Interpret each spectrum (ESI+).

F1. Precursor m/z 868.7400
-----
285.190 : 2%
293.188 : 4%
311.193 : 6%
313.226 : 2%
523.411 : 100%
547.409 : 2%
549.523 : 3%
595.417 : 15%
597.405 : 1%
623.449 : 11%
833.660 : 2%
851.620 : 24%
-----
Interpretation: Tentative composition C55H98NO6+. A better scan would help confirm this. Eluted at 26.8 min.

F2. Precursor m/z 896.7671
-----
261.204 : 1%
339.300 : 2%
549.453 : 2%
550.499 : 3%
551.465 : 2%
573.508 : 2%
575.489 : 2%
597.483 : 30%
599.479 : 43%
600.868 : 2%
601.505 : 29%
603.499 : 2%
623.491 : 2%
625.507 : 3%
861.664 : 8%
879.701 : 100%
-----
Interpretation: Tentative composition C57H102NO6+. Some main peaks are unassigned, so the spectrum may be mixed. Eluted at 26.8 min.

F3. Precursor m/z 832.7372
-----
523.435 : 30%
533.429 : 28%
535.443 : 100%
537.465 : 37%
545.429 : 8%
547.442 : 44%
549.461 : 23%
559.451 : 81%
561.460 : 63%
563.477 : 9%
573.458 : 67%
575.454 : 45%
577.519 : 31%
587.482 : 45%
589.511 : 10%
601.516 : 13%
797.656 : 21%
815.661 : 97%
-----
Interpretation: Tentative composition C52H98NO6+. A better scan would help confirm this. Some main peaks are unassigned, so the spectrum may be mixed. Eluted at 26.9 min.

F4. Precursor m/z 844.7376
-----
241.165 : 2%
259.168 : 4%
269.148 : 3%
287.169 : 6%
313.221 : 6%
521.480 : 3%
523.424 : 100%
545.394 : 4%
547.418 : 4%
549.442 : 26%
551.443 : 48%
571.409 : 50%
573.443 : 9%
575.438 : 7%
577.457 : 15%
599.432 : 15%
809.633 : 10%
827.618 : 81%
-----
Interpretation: The ion is C53H98NO6+. A better scan would help confirm this. Some main peaks are unassigned, so the spectrum may be mixed. Eluted at 26.9 min.

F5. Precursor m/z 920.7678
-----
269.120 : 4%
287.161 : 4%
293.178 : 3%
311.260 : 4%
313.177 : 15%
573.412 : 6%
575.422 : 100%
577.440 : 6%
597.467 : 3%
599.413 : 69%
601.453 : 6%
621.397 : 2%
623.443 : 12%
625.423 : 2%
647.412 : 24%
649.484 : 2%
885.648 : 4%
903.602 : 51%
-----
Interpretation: Tentative composition C59H102NO6+. Eluted at 27.0 min.

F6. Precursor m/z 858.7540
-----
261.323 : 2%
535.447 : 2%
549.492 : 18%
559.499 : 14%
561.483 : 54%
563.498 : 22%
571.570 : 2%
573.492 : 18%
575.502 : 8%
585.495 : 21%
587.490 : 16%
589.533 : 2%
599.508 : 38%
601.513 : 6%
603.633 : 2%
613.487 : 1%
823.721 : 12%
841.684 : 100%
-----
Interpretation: The ion is C54H100NO6+. A better scan would help confirm this. Eluted at 27.0 min.

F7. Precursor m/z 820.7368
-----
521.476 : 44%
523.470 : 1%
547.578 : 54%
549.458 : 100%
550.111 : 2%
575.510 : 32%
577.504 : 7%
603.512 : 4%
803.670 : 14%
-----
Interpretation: The ion is C51H98NO6+. A better scan would help confirm this. Eluted at 27.0 min.

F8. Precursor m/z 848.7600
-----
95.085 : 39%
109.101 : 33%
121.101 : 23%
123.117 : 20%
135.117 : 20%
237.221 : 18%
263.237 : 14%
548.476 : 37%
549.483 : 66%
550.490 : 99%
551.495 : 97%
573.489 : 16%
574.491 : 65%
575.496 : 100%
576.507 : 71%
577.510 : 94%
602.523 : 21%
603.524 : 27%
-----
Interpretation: The ion is C53H100NO6+. The selected precursor is its M+2 isotope peak. Eluted at 27.1 min.

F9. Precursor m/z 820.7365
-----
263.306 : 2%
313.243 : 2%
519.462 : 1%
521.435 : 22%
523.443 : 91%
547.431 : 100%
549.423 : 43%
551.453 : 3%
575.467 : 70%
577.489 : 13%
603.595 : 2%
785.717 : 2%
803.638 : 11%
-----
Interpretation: The ion is C51H98NO6+. A better scan would help confirm this. Some main peaks are unassigned, so the spectrum may be mixed. Eluted at 27.2 min.

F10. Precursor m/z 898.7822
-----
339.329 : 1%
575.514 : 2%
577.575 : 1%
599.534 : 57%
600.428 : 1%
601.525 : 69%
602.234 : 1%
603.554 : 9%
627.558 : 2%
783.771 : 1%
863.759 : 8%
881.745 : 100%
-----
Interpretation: Tentative composition C57H104NO6+. Eluted at 27.2 min.

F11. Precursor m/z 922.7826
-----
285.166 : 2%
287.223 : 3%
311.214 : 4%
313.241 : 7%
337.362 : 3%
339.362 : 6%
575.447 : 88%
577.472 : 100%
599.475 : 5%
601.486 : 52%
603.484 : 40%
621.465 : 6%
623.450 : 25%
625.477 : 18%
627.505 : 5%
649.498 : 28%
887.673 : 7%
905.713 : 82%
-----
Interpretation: Tentative composition C59H104NO6+. Eluted at 27.2 min.

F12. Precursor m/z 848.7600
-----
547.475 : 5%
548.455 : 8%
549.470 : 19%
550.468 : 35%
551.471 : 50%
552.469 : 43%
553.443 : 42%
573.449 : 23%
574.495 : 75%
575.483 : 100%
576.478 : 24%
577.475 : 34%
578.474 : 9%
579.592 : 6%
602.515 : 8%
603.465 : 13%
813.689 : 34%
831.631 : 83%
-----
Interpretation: Tentative composition C53H100NO6+. The selected precursor is its M+2 isotope peak. Eluted at 27.3 min.

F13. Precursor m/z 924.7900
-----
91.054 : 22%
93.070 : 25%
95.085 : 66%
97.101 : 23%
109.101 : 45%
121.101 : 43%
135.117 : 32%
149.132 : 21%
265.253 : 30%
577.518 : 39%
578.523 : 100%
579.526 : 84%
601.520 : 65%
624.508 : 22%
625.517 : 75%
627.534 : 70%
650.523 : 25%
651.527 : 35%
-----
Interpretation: The ion is C59H104NO6+. The selected precursor is its M+2 isotope peak. (p = 0.94). Eluted at 27.3 min.

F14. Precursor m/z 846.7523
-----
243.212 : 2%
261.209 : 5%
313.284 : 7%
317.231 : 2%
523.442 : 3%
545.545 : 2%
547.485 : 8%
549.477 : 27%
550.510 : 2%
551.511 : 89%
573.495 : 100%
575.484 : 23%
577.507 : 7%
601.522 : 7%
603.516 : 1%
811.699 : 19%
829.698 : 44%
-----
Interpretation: The ion is C53H100NO6+. Eluted at 27.3 min.

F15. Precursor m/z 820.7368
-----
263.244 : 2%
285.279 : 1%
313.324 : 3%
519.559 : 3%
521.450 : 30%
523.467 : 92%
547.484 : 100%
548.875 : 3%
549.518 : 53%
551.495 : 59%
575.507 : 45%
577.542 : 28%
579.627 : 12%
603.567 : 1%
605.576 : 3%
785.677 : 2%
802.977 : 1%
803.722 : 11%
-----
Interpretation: The ion is C51H98NO6+. Eluted at 27.4 min.

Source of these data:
Species: Homo sapiens
Instrument: LTQ Velos ETD
Study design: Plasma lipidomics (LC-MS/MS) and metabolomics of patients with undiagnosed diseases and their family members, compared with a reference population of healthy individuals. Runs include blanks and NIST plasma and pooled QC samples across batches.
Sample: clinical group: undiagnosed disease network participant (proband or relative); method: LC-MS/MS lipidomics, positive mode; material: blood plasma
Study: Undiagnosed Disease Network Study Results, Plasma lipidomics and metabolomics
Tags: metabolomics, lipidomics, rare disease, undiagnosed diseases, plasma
